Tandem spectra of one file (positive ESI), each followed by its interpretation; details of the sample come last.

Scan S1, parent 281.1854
{"peaks": [[72.0843, 6], [100.1108, 36, "C6H14N+"], [117.1363, 6], [123.0432, 100, "C7H7O2+"], [124.0445, 5], [124.0847, 9], [126.0898, 7, "C7H12NO+"], [165.0546, 6, "C9H9O3+"], [218.1145, 5], [236.1273, 29, "C13H18NO3+"], [281.1834, 22, "C15H25N2O3+ precursor"]]}
Annotation?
C15H25N2O3+; most likely C15H24N2O3 as [M+H]+. No structure assigned. Likely class: Phenols. RT = 0.7 min

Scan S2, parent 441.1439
{"peaks": [[108.0431, 35, "C6H6NO+"], [122.0599, 11, "C7H8NO+"], [124.0376, 17], [124.0852, 59, "C6H10N3+ (piece *Nc1nc(C)cc(C)n1)"], [127.0377, 11, "C6H7O3+"], [136.0749, 12, "C8H10NO+"], [156.0114, 33, "C6H6NO2S+"], [186.0313, 21, "C6H8N3O2S+ (piece *S(=O)(=O)Nc1nc(C)cc(C)n1)"], [204.0421, 77], [206.0398, 12, "C5H8N3O6+"], [286.0927, 23, "C9H20NO7S+"], [318.0593, 23, "C15H12NO7+"], [321.0973, 10], [441.1420, 100, "C18H25N4O7S+ precursor"]]}
What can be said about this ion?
Likely Cc1cc(C)nc(NS(=O)(=O)c2ccc(NC3OC(CO)C(O)C(O)C3O)cc2)n1 (C18H24N4O7S, [M+H]+). Likely class: Benzene and substituted derivatives. RT = 1.1 min.
Ranked candidates for C18H24N4O7S [M+H]+: 0.74 Cc1cc(C)nc(NS(=O)(=O)c2ccc(NC3OC(CO)C(O)C(O)C3O)cc2)n1; 0.26 not listed

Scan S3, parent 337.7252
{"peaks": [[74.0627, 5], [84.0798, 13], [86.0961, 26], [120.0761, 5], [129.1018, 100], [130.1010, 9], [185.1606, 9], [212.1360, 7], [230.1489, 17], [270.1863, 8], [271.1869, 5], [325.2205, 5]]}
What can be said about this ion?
Fragments with one fitting formula: 86.0961 C5H12N+, 84.0798 C5H10N+. Possible markers: 86.0961 (leucine or isoleucine immonium). RT = 3.1 min

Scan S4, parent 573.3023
{"peaks": [[98.9840, 4, "H4O4P+"], [155.0097, 13, "C3H8O5P+"], [173.0200, 3], [239.2343, 3], [261.0344, 3], [313.2727, 100, "C19H37O3+"], [314.2769, 18], [401.2917, 3]]}
Which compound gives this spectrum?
Probably LPI 16:0, C25H49O12P, as [M+H]+. RT = 6.8 min

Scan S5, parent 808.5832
{"peaks": [[86.0956, 17, "C5H12N+"], [146.9811, 100, "C2H5NaO4P+"], [184.0733, 32], [504.3437, 11, "C26H51NO6P+"], [603.5342, 30], [604.5408, 14], [625.5145, 66], [626.5245, 26], [747.4917, 9], [749.5095, 60, "C41H75NaO8P+"], [750.5163, 29, "C41H76NaO8P+•"], [751.5145, 11], [806.5576, 8], [808.5831, 96, "C44H84NNaO8P+ precursor"]]}
What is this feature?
C44H84NNaO8P+; most likely C44H84NO8P as [M+Na]+. No structure assigned. Likely class: Glycerophospholipids. RT = 7.9 min

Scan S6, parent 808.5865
{"peaks": [[86.0969, 6, "C5H12N+"], [146.9801, 89, "C2H5NaO4P+"], [184.0719, 25], [445.2680, 6], [504.3398, 7], [505.3626, 6], [603.5329, 27, "C39H71O4+"], [604.5446, 20], [625.5167, 56], [626.5181, 28], [749.5087, 71, "C41H75NaO8P+"], [750.5162, 35, "C41H76NaO8P+•"], [751.5121, 9], [808.5815, 100, "C44H84NNaO8P+ precursor"]]}
What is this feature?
C44H84NNaO8P+; most likely C44H84NO8P as [M+Na]+. No structure assigned. Likely class: Glycerophospholipids. RT = 8.0 min

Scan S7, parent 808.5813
{"peaks": [[146.9800, 100, "C2H5NaO4P+"], [164.9915, 7, "C2H7NaO5P+"], [184.0710, 18], [504.3437, 18, "C26H51NO6P+"], [603.5325, 26], [604.5377, 19], [625.5151, 59], [626.5203, 21], [749.5101, 55], [750.5155, 28, "C41H76NaO8P+•"], [751.5150, 8], [782.5682, 5], [806.5557, 7], [808.5806, 85, "C44H84NNaO8P+ precursor"]]}
Identity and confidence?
C44H84NNaO8P+; most likely C44H84NO8P as [M+Na]+. No structure assigned. Likely class: Glycerophospholipids. RT = 8.0 min

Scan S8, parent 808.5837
{"peaks": [[86.0961, 7, "C5H12N+"], [146.9800, 96, "C2H5NaO4P+"], [184.0709, 7], [467.2526, 9, "C23H41NaO6P+"], [603.5356, 34], [604.5348, 15], [625.5161, 61], [626.5210, 29], [627.5262, 7], [749.5082, 67, "C41H75NaO8P+"], [750.5132, 31], [751.5156, 9], [806.5676, 6], [808.5832, 100, "C44H84NNaO8P+ precursor"]]}
What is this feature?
C44H84NNaO8P+; most likely C44H84NO8P as [M+Na]+. No structure assigned. Likely class: Glycerophospholipids. RT = 8.2 min

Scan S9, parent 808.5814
{"peaks": [[86.0962, 9, "C5H12N+"], [146.9806, 97, "C2H5NaO4P+"], [164.9915, 5, "C2H7NaO5P+"], [184.0723, 12], [504.3456, 11], [603.5347, 25], [604.5399, 15], [625.5178, 61, "C41H69O4+"], [626.5189, 22], [627.5273, 11], [749.5097, 60, "C41H75NaO8P+"], [750.5139, 29], [751.5108, 6], [808.5815, 100, "C44H84NNaO8P+ precursor"]]}
Best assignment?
C44H84NNaO8P+; most likely C44H84NO8P as [M+Na]+. No structure assigned. Likely class: Glycerophospholipids. RT = 8.2 min

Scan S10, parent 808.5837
{"peaks": [[86.0958, 7, "C5H12N+"], [146.9803, 77, "C2H5NaO4P+"], [164.9922, 4, "C2H7NaO5P+"], [184.0712, 6], [467.2546, 5], [504.3442, 5], [603.5348, 32], [604.5411, 12], [625.5173, 56, "C41H69O4+"], [626.5206, 27], [749.5101, 68], [750.5132, 26], [751.5183, 9], [808.5838, 100]]}
Annotation?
C44H84NNaO8P+; most likely C44H84NO8P as [M+Na]+. No structure assigned. Likely class: Glycerophospholipids. RT = 8.5 min

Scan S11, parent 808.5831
{"peaks": [[86.0967, 9, "C5H12N+"], [146.9807, 93, "C2H5NaO4P+"], [164.9923, 6, "C2H7NaO5P+"], [184.0732, 9], [467.2512, 7, "C23H41NaO6P+"], [504.3417, 7], [603.5341, 32], [604.5396, 17], [625.5155, 67], [626.5176, 24], [749.5092, 62, "C41H75NaO8P+"], [750.5151, 30], [751.5174, 9], [808.5836, 100, "C44H84NNaO8P+ precursor"]]}
What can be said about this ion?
C44H84NNaO8P+; most likely C44H84NO8P as [M+Na]+. No structure assigned. Likely class: Glycerophospholipids. RT = 8.5 min

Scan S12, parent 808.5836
{"peaks": [[86.0961, 6, "C5H12N+"], [146.9801, 81, "C2H5NaO4P+"], [164.9918, 3, "C2H7NaO5P+"], [467.2535, 5, "C23H41NaO6P+"], [504.3471, 3], [603.5337, 31], [604.5377, 13], [625.5159, 55], [626.5203, 25], [627.5232, 6], [749.5114, 60], [750.5136, 29], [751.5163, 6], [808.5840, 100, "C44H84NNaO8P+ precursor"]]}
What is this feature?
C44H84NNaO8P+; most likely C44H84NO8P as [M+Na]+. No structure assigned. Likely class: Glycerophospholipids. RT = 8.6 min

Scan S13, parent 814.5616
{"peaks": [[146.9817, 16], [184.0721, 100, "C5H15NO4P+"], [445.2684, 5], [504.3458, 67], [505.3477, 22], [506.3538, 6], [522.2500, 6], [603.5397, 11], [629.5485, 12, "C41H73O4+"], [751.5118, 6], [752.5247, 6], [810.5972, 5], [811.5938, 11], [812.6110, 10]]}
What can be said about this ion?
Tentatively the lipid PS 38:3 (C44H80NO10P, [M+H]+). RT = 8.8 min

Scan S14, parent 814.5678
{"peaks": [[146.9817, 18, "C2H5NaO4P+"], [184.0720, 100], [445.2672, 10], [504.3454, 94], [505.3476, 33], [522.2484, 12], [603.5407, 24], [604.5382, 9], [627.5206, 10], [629.5508, 15], [752.5204, 12], [810.5862, 10], [811.5884, 14], [812.6096, 12]]}
What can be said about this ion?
Ion formula probably C46H82NNaO7P+. This ion alone may not settle the call. RT = 9.0 min

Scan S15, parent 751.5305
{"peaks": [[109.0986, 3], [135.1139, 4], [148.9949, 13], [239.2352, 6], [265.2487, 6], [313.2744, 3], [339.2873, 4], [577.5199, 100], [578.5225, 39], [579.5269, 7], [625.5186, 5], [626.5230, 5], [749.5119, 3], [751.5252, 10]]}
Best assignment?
Ion formula probably C41H77NaO8P+. RT = 9.2 min

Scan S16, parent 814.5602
{"peaks": [[146.9776, 12], [184.0720, 96, "C5H15NO4P+"], [504.3447, 100, "C26H51NO6P+"], [505.3470, 26], [522.2488, 8], [524.2444, 9], [603.5305, 18, "C39H71O4+"], [605.5378, 9], [626.5115, 8], [627.5172, 11, "C37H71O7+"], [751.5122, 8], [752.5267, 14], [810.5879, 11], [811.5952, 23]]}
What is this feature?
Tentatively the lipid PS 38:3 (C44H80NO10P, [M+H]+). RT = 9.2 min

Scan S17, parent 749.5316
{"peaks": [[148.9964, 19], [184.0692, 4], [239.2356, 6, "C16H31O+"], [265.2485, 9], [313.2750, 7], [339.2893, 7, "C21H39O3+"], [577.5181, 100, "C37H69O4+"], [578.5205, 46], [579.5267, 12], [603.5406, 10, "C36H76O4P+"], [604.5383, 6], [605.5433, 6, "C39H73O4+"], [625.5186, 10], [626.5226, 6]]}
Annotation?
C40H78O10P+; most likely C40H77O10P as [M+H]+. No structure assigned. Likely class: Glycerophospholipids. RT = 9.2 min

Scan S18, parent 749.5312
{"peaks": [[148.9977, 19], [184.0733, 7], [239.2381, 6], [265.2525, 7, "C18H33O+"], [313.2726, 6, "C19H37O3+"], [339.2855, 6, "C21H39O3+"], [577.5187, 100, "C37H69O4+"], [578.5184, 30], [579.5253, 12], [603.5317, 10, "C39H71O4+"], [604.5422, 6], [605.5402, 8], [625.5153, 11, "C34H74O7P+"], [626.5198, 5]]}
Annotation?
C40H78O10P+; most likely C40H77O10P as [M+H]+. No structure assigned. Likely class: Glycerophospholipids. RT = 9.3 min

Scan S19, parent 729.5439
{"peaks": [[95.0858, 6, "C7H11+"], [97.1009, 6, "C7H13+"], [109.0990, 5], [123.1152, 5, "C9H15+"], [127.0160, 5], [184.0732, 30], [247.2383, 8], [265.2487, 16], [339.2916, 13], [600.5017, 5], [601.5198, 21], [603.5342, 100, "C39H71O4+"], [604.5350, 52, "C39H72O4+•"], [605.5384, 14]]}
What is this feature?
C41H78O8P+; most likely C41H77O8P as [M+H]+. No structure assigned. Likely class: Glycerophospholipids. RT = 9.3 min.
Ranked candidates for C41H77O8P [M+H]+: 0.30 CCCCCCCCC=CCCCCCCCC(=O)OCC(COP(=O)(O)OCC)OC(=O)CCCCCCCC=CCCCCCCCC; 0.07 CCCCCCCCC=CCCCCCCCC(=O)OCC(COP(=O)(OC)OC)OC(=O)CCCCCCCC=CCCCCCCCC; 0.05 CCCCCCCC=CCCCCCCCC(=O)OCC(COP(=O)(O)OCC)OC(=O)CCCCCCCC=CCCCCCCCCC; 0.58 not listed

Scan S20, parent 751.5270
{"peaks": [[148.9959, 67, "C2H7NaO4P+"], [265.2520, 11, "C18H33O+"], [313.2736, 9, "C19H37O3+"], [469.2695, 12, "C25H42O6P+"], [577.5175, 100, "C37H69O4+"], [578.5266, 48], [579.5218, 12], [603.5317, 16], [604.5400, 11], [623.5019, 10], [625.5171, 36], [626.5186, 15], [749.5095, 11], [751.5275, 34, "C41H77NaO8P+ precursor"]]}
Identity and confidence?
Ion formula probably C41H77NaO8P+. RT = 9.4 min.
Ranked candidates for C41H77O8P [M+Na]+: 0.30 CCCCCCCCC=CCCCCCCCC(=O)OCC(COP(=O)(O)OCC)OC(=O)CCCCCCCC=CCCCCCCCC; 0.70 not listed

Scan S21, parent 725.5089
{"peaks": [[95.0841, 11, "C7H11+"], [148.9957, 34], [183.0401, 13, "C5H12O5P+"], [265.2508, 19, "C18H33O+"], [339.2885, 12, "C21H39O3+"], [597.4836, 13], [599.5005, 17, "C39H67O4+"], [600.5015, 12], [601.5182, 70, "C39H69O4+"], [602.5244, 27], [603.5369, 100], [604.5383, 18], [723.4956, 12], [725.5079, 19, "C41H74O8P+ precursor"]]}
Annotation?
Ion formula probably C41H74O8P+. This ion alone may not settle the call. RT = 9.4 min

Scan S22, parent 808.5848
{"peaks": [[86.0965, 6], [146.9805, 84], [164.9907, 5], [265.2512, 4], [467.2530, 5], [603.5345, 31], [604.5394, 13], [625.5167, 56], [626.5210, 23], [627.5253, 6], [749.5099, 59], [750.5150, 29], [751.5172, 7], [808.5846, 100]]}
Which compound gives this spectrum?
Precursor loses C3H9N to 749.5099. Fragments with one fitting formula: 86.0965 C5H12N+. RT = 9.5 min

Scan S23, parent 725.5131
{"peaks": [[123.1152, 10, "C9H15+"], [148.9950, 50], [183.0416, 13], [265.2524, 19, "C18H33O+"], [339.2867, 15, "C21H39O3+"], [577.5186, 10, "C37H69O4+"], [599.5007, 26, "C39H67O4+"], [600.5082, 13, "C39H68O4+•"], [601.5190, 72, "C39H69O4+"], [602.5217, 25], [603.5355, 100], [604.5393, 22], [723.4852, 12], [725.5060, 22, "C41H74O8P+ precursor"]]}
Best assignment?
Ion formula probably C41H74O8P+. This ion alone may not settle the call. RT = 9.5 min

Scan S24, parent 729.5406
{"peaks": [[95.0860, 6, "C7H11+"], [135.1147, 5], [183.0414, 12, "C5H12O5P+"], [184.0723, 11, "C9H12O4+•"], [247.2437, 5], [263.2350, 5, "C18H31O+"], [265.2518, 13, "C18H33O+"], [339.2874, 13, "C21H39O3+"], [601.5201, 40], [602.5220, 15], [603.5350, 100, "C39H71O4+"], [604.5384, 43], [605.5457, 8, "C39H73O4+"], [726.5153, 8]]}
What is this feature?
C41H78O8P+; most likely C41H77O8P as [M+H]+. No structure assigned. RT = 9.5 min.
Ranked candidates for C41H77O8P [M+H]+: 0.30 CCCCCC=CCC=CCCCCCCCC(=O)OC(COC(=O)CCCCCCCCCCCCCCCCC)COP(=O)(O)OCC; 0.70 not listed

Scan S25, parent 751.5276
{"peaks": [[148.9957, 100, "C2H7NaO4P+"], [184.0740, 14], [265.2478, 13, "C16H34NaO+"], [469.2661, 13], [577.5179, 79, "C37H69O4+"], [578.5220, 26], [603.5328, 38, "C39H71O4+"], [604.5360, 12], [623.5020, 21], [624.5010, 14], [625.5182, 44], [626.5222, 22], [749.5119, 35], [751.5241, 82, "C41H77NaO8P+ precursor"]]}
What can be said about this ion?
C41H77NaO8P+; most likely C41H77O8P as [M+Na]+. No structure assigned. Likely class: Glycerophospholipids. RT = 9.5 min.
Ranked candidates for C41H77O8P [M+Na]+: 0.30 CCCCCCCCC=CCCCCCCCC(=O)OCC(COP(=O)(O)OCC)OC(=O)CCCCCCCC=CCCCCCCCC; 0.07 CCCCCCCCC=CCCCCCCCC(=O)OCC(COP(=O)(OC)OC)OC(=O)CCCCCCCC=CCCCCCCCC; 0.63 not listed

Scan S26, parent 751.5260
{"peaks": [[109.1019, 9], [148.9962, 100, "C2H7NaO4P+"], [184.0719, 20, "C9H12O4+•"], [469.2692, 14], [577.5168, 75], [578.5240, 32], [579.5264, 11], [603.5369, 16], [604.5386, 10], [623.4997, 25], [625.5158, 50], [626.5222, 16], [749.5114, 16], [751.5220, 62, "C41H77NaO8P+ precursor"]]}
What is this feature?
Ion formula probably C41H77NaO8P+. RT = 9.5 min.
Ranked candidates for C41H77O8P [M+Na]+: 0.30 CCCCCCCCC=CCCCCCCCC(=O)OCC(COP(=O)(O)OCC)OC(=O)CCCCCCCC=CCCCCCCCC; 0.70 not listed

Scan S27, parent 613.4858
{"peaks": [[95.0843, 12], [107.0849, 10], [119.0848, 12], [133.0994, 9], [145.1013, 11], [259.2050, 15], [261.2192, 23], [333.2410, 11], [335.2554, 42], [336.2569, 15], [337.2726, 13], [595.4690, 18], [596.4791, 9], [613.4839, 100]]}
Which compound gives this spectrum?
Precursor loses H2O to 595.4690. Fragments with one fitting formula: 145.1013 C11H13+, 119.0848 C9H11+, 107.0849 C8H11+, 95.0843 C7H11+. RT = 9.6 min

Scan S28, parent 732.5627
{"peaks": [[184.0719, 21, "C9H12O4+•"], [262.2514, 22, "C18H32N+"], [263.2369, 10, "C18H31O+"], [272.2569, 11, "C16H34NO2+"], [280.2628, 28, "C18H34NO+"], [298.2727, 20, "C18H36NO2+"], [534.4868, 16, "C34H64NO3+"], [552.4980, 100, "C34H66NO4+"], [553.5024, 33], [554.5044, 8], [570.5093, 47, "C34H68NO5+"], [571.5142, 18], [603.5334, 58, "C39H71O4+"], [604.5390, 31, "C39H72O4+•"]]}
What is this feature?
Tentatively the lipid HexCer 34:1;O4 (C40H77NO10, [M+H]+). RT = 9.6 min

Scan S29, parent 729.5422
{"peaks": [[95.0862, 4], [109.1010, 5, "C8H13+"], [121.0994, 4], [149.1324, 4, "C11H17+"], [183.0426, 9, "C12H7O2+"], [184.0703, 5], [265.2523, 12, "C18H33O+"], [339.2890, 11, "C21H39O3+"], [601.5171, 15, "C39H69O4+"], [602.5210, 8], [603.5345, 100, "C39H71O4+"], [604.5390, 44], [605.5379, 7], [726.5164, 8]]}
What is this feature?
C41H78O8P+; most likely C41H77O8P as [M+H]+. No structure assigned. Likely class: Glycerophospholipids. RT = 9.7 min.
Ranked candidates for C41H77O8P [M+H]+: 0.30 CCCCCCCCC=CCCCCCCCC(=O)OCC(COP(=O)(O)OCC)OC(=O)CCCCCCCC=CCCCCCCCC; 0.07 CCCCCCCCC=CCCCCCCCC(=O)OCC(COP(=O)(OC)OC)OC(=O)CCCCCCCC=CCCCCCCCC; 0.05 CCCCCCCC=CCCCCCCCC(=O)OCC(COP(=O)(O)OCC)OC(=O)CCCCCCCC=CCCCCCCCCC; 0.58 not listed

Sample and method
Source given for the study: food metagenome
Instrument: maXis
Method: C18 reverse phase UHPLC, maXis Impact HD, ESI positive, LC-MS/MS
Food source: plant
Extract: ethanol-water (19:1)
Material: Extra fig jam from Puglia
Project: GFOP - Food - Italy - Italy plate1
Tags: food, Italy
Accession: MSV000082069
